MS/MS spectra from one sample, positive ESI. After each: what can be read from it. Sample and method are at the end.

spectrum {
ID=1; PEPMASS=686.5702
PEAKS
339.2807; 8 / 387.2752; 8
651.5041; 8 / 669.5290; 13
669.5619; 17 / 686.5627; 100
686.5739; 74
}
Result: Best ion formula, uncertain: C43H76NO5+. RT 743 s.

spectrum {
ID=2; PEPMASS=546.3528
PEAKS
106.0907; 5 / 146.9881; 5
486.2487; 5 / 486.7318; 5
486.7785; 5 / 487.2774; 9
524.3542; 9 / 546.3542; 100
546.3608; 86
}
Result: A weak lead: LPC 18:0 or its isomer PC O-18:0, C26H54NO7P, [M+Na]+. RT 221 s.

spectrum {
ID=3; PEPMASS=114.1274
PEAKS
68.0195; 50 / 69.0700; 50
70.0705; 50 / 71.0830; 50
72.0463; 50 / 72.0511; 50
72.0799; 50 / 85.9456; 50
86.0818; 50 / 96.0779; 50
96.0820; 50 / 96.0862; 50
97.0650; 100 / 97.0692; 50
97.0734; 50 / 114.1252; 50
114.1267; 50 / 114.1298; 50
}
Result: Best ion formula, uncertain: C7H16N+. RT 334 s.

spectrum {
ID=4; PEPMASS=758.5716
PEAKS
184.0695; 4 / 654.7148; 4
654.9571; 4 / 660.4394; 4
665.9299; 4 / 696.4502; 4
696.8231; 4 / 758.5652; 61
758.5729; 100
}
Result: Best ion formula, uncertain: C42H81NO8P+. RT 1118 s.

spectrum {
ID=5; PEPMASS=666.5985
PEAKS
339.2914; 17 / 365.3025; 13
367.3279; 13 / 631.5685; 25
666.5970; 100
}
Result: C41H80NO5+; most likely C41H76O5 as [M+NH4]+. No structure assigned. RT 869 s.

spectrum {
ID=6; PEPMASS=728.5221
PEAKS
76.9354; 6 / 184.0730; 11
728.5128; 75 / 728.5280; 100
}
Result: C40H75NO8P+; most likely C40H74NO8P as [M+H]+. No structure assigned. A better scan would help confirm this. RT 415 s.
Annotated peaks: m/z 728.5280 C40H75NO8P+ precursor; m/z 184.0730 C5H15NO4P+

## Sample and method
Organism: Homo sapiens
Preparation in this study: Plasma lipid extraction; UPLC (ACQUITY H-Class) coupled to TripleTOF 5600 mass spectrometer.
Clinical group: healthy control
Material: plasma
Study: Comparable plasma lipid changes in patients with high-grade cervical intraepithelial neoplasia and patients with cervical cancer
